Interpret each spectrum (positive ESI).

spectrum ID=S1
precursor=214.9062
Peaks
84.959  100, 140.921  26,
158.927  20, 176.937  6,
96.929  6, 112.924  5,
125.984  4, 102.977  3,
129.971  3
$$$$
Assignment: Reads as inorganic or metal-containing ion. RT 40 s.

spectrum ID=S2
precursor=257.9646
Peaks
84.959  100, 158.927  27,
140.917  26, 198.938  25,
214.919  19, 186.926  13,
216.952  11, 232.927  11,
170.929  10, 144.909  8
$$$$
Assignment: Reads as inorganic or metal-containing ion. RT 42 s.

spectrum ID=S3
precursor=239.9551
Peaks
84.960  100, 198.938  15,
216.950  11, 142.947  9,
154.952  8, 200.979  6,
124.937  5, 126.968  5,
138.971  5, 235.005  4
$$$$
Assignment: Reads as inorganic or metal-containing ion. RT 42 s.

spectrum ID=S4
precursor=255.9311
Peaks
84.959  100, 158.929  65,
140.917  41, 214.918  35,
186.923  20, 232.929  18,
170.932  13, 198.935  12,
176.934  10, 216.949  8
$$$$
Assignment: Reads as inorganic or metal-containing ion. RT 44 s.

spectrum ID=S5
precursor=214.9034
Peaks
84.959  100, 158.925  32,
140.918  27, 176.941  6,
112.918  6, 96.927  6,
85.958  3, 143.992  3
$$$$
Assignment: Reads as inorganic or metal-containing ion. RT 44 s.

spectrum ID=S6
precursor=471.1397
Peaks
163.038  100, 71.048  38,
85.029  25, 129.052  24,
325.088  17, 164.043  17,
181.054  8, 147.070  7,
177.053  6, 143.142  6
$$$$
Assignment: Reads as metal adduct ion. RT 345 s.

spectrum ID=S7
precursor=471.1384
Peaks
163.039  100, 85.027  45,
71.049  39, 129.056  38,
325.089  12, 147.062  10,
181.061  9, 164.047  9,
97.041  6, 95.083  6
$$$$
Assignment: Reads as metal adduct ion. RT 356 s.

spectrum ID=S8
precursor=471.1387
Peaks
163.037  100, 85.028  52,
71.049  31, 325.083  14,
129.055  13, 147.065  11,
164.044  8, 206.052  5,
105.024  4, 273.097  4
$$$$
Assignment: Reads as metal adduct ion. RT 357 s.

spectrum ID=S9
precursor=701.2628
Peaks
177.055  100 "C10H9O3+", 339.105  28 "C16H19O8+",
331.084  16, 178.058  14,
195.064  7 "C10H11O4+", 196.086  6,
340.137  6, 332.073  6,
327.171  5 "C24H23O+", 137.056  4
$$$$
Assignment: Tentative composition C32H45O17+. RT 487 s.

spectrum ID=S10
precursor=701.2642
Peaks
177.053  100 "C10H9O3+", 339.111  29 "C16H19O8+",
178.058  11, 195.066  10 "C10H11O4+",
327.155  7 "C20H23O4+", 340.114  6,
332.081  6, 295.131  4 "C19H19O3+",
209.192  4, 137.060  3
$$$$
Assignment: Tentative composition C32H45O17+. RT 488 s.

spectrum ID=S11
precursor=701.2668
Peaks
177.054  100 "C10H9O3+", 339.107  26 "C16H19O8+",
195.061  13, 339.164  10 "C14H27O9+",
340.100  8, 178.061  7,
207.073  6, 295.132  5 "C19H19O3+",
327.147  5 "C16H23O7+", 145.020  4
$$$$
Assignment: Tentative composition C32H45O17+. RT 489 s.

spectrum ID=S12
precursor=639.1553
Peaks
301.072  100 "C16H13O6+", 177.054  96 "C10H9O3+",
353.089  22, 302.071  20,
427.121  8, 178.053  6,
321.088  5 "C23H13O2+", 339.117  5 "C27H15+",
303.079  5, 339.174  4
$$$$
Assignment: Ion C28H31O17+, likely [M+H]+ of C28H30O17; structure open. RT 505 s.
Chance of each structure for C28H30O17 [M+H]+: COc1cc(-c2cc(=O)c3c(O)cc(OC4OC(CO)C(O)C(O)C4OC4OC(C(=O)O)C(O)C(O)C4O)cc3o2)ccc1O: 18% | other: 82%

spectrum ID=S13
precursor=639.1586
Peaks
301.070  100 "C16H13O6+", 177.054  49 "C10H9O3+",
302.075  15, 178.054  11,
353.091  7 "C9H21O14+", 303.069  5 "C12H15O9+",
301.195  3, 353.156  2,
339.107  2, 223.134  2
$$$$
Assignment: Tentatively COc1cc(-c2cc(=O)c3c(O)cc(OC4OC(CO)C(O)C(O)C4OC4OC(C(=O)O)C(O)C(O)C4O)cc3o2)ccc1O or a related isomer (C28H30O17, [M+H]+). Class: Flavonoids. RT 506 s.
Chance of each structure for C28H30O17 [M+H]+: COc1cc(-c2cc(=O)c3c(O)cc(OC4OC(CO)C(O)C(O)C4OC4OC(C(=O)O)C(O)C(O)C4O)cc3o2)ccc1O: 18% | other: 82%

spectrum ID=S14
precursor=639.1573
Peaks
301.070  100 "C16H13O6+", 177.053  33 "C10H9O3+",
302.075  14, 178.055  7,
339.124  3, 303.070  2,
321.101  2, 353.090  2,
145.029  2, 427.130  1
$$$$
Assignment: Tentatively COc1cc(-c2cc(=O)c3c(O)cc(OC4OC(CO)C(O)C(O)C4OC4OC(C(=O)O)C(O)C(O)C4O)cc3o2)ccc1O or a related isomer (C28H30O17, [M+H]+). RT 507 s.
Chance of each structure for C28H30O17 [M+H]+: COc1cc(-c2cc(=O)c3c(O)cc(OC4OC(CO)C(O)C(O)C4OC4OC(C(=O)O)C(O)C(O)C4O)cc3o2)ccc1O: 18% | other: 82%

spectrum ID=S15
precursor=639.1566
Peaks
301.069  100 "C16H13O6+", 177.055  25 "C10H9O3+",
302.074  17, 339.099  3,
178.058  2, 353.081  2,
303.067  2, 463.125  2,
353.121  1, 321.112  1
$$$$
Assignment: Tentatively COc1cc(-c2cc(=O)c3c(O)cc(OC4OC(CO)C(O)C(O)C4OC4OC(C(=O)O)C(O)C(O)C4O)cc3o2)ccc1O or a related isomer (C28H30O17, [M+H]+). RT 507 s.
Chance of each structure for C28H30O17 [M+H]+: COc1cc(-c2cc(=O)c3c(O)cc(OC4OC(CO)C(O)C(O)C4OC4OC(C(=O)O)C(O)C(O)C4O)cc3o2)ccc1O: 18% | other: 82%

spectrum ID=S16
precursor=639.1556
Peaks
301.070  100 "C16H13O6+", 177.054  31 "C10H9O3+",
302.073  19, 463.122  3,
178.059  3, 339.103  3,
303.079  2, 321.098  2,
639.164  2, 301.261  2
$$$$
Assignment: Tentatively COc1cc(-c2cc(=O)c3c(O)cc(OC4OC(CO)C(O)C(O)C4OC4OC(C(=O)O)C(O)C(O)C4O)cc3o2)ccc1O or a related isomer (C28H30O17, [M+H]+). RT 508 s.
Chance of each structure for C28H30O17 [M+H]+: COc1cc(-c2cc(=O)c3c(O)cc(OC4OC(CO)C(O)C(O)C4OC4OC(C(=O)O)C(O)C(O)C4O)cc3o2)ccc1O: 18% | other: 82%

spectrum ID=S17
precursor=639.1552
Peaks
301.070  100 "C16H13O6+", 177.056  29 "C10H9O3+",
302.073  16, 639.153  3 "precursor",
339.106  3, 178.066  2,
117.036  1, 340.119  1
$$$$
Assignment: Tentatively COc1cc(-c2cc(=O)c3c(O)cc(OC4OC(CO)C(O)C(O)C4OC4OC(C(=O)O)C(O)C(O)C4O)cc3o2)ccc1O or a related isomer (C28H30O17, [M+H]+). Class: Flavonoids. RT 508 s.
Chance of each structure for C28H30O17 [M+H]+: COc1cc(-c2cc(=O)c3c(O)cc(OC4OC(CO)C(O)C(O)C4OC4OC(C(=O)O)C(O)C(O)C4O)cc3o2)ccc1O: 18% | other: 82%

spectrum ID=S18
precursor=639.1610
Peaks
301.069  100 "C16H13O6+", 177.055  26 "C10H9O3+",
302.072  21, 178.056  5,
303.076  3, 339.106  2,
321.092  2, 353.086  2,
145.033  2, 448.267  2
$$$$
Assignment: Tentatively COc1cc(-c2cc(=O)c3c(O)cc(OC4OC(CO)C(O)C(O)C4OC4OC(C(=O)O)C(O)C(O)C4O)cc3o2)ccc1O or a related isomer (C28H30O17, [M+H]+). RT 509 s.
Chance of each structure for C28H30O17 [M+H]+: COc1cc(-c2cc(=O)c3c(O)cc(OC4OC(CO)C(O)C(O)C4OC4OC(C(=O)O)C(O)C(O)C4O)cc3o2)ccc1O: 18% | other: 82%

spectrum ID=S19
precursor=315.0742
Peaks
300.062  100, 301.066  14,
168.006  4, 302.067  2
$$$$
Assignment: Reads as metal adduct ion. RT 723 s.

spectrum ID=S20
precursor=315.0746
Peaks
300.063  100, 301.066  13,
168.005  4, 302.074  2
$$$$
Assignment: Reads as metal adduct ion. RT 725 s.

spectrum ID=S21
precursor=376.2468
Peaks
292.203  100, 302.187  87,
293.189  78 "C21H25O+ (CH9NO3 lost)", 209.129  40,
303.189  23, 275.176  17,
358.246  17, 210.125  15,
294.191  14, 218.126  11
$$$$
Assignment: Tentative composition C22H34NO4+. This scan alone may not settle the call. RT 772 s.

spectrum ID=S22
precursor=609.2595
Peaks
591.251  100 "C32H40NaO9+ (H2O lost)", 592.275  57,
531.248  27, 531.402  25,
184.074  22
$$$$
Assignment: Tentative composition C32H42NaO10+. This scan alone may not settle the call. RT 1236 s.

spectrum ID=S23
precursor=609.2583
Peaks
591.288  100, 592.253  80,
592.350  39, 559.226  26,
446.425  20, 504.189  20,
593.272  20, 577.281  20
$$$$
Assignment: Tentative composition C32H42NaO10+. This scan alone may not settle the call. RT 1237 s.

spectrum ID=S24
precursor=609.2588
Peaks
591.259  100 "C32H40NaO9+ (H2O lost)", 592.260  49,
593.253  19, 550.252  14,
559.229  13, 531.241  11,
344.732  9, 268.146  7,
271.334  7, 567.879  7
$$$$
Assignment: Tentative composition C32H42NaO10+. This scan alone may not settle the call. RT 1238 s.

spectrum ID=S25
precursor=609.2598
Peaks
609.269  100 "precursor", 591.255  11 "C32H40NaO9+ (H2O lost)",
592.260  4, 559.227  2,
531.230  1 "C30H36NaO7+ (C2H6O3 lost)", 593.261  1,
550.234  1, 549.256  1,
532.231  1
$$$$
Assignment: Tentative composition C32H42NaO10+. This scan alone may not settle the call. RT 1242 s.

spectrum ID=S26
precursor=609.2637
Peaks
609.270  100 "precursor", 591.258  13 "C32H40NaO9+ (H2O lost)",
592.256  4, 559.231  2,
531.240  2, 593.263  1,
550.254  1, 515.235  1 "C30H36NaO6+ (C2H6O4 lost)",
549.339  1, 532.209  1
$$$$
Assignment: Tentative composition C32H42NaO10+. This scan alone may not settle the call. RT 1242 s.

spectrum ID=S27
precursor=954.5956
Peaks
613.478  100, 335.253  62,
614.480  40, 336.258  16,
614.588  13 "C41H76NO2+", 595.475  12,
337.261  11, 613.630  10 "C43H81O+",
333.255  10, 163.061  9 "C6H11O5+"
$$$$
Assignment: Tentative composition C51H89NO13P+. This scan alone may not settle the call. RT 1407 s.

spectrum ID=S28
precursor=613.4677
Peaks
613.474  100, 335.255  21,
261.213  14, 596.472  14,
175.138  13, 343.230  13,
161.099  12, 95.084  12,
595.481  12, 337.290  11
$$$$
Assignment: Tentative composition C35H65O8+. This scan alone may not settle the call. RT 1409 s.

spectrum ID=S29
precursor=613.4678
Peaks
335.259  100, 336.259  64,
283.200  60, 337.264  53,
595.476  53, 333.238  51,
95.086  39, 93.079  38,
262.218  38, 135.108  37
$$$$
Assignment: Tentative composition C35H65O8+. This scan alone may not settle the call. RT 1411 s.

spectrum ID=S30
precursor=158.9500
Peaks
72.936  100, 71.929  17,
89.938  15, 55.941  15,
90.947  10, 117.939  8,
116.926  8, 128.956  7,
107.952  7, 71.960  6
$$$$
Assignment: Reads as inorganic or metal-containing ion. RT 1662 s.

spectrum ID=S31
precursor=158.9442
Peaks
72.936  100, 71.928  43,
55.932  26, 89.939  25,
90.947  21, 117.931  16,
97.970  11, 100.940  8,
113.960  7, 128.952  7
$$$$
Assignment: Reads as inorganic or metal-containing ion. RT 1665 s.

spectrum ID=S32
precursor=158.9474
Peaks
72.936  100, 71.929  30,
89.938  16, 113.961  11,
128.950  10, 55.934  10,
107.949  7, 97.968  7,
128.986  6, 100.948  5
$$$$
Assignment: Reads as inorganic or metal-containing ion. RT 1666 s.

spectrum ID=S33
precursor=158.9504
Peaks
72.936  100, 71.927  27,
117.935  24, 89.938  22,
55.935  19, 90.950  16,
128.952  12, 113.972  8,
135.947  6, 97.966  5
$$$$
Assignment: Reads as inorganic or metal-containing ion. RT 1666 s.

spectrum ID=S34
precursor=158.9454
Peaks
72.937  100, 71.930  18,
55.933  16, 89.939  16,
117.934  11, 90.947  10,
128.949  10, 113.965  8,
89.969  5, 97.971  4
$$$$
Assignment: Reads as inorganic or metal-containing ion. RT 1668 s.

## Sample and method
Organism or sample type: Eremophila conferta
MS platform: micrOTOF-Q II
Setting: eremean
Phylogenetic clade: h10
Material: leaf extract
Dataset: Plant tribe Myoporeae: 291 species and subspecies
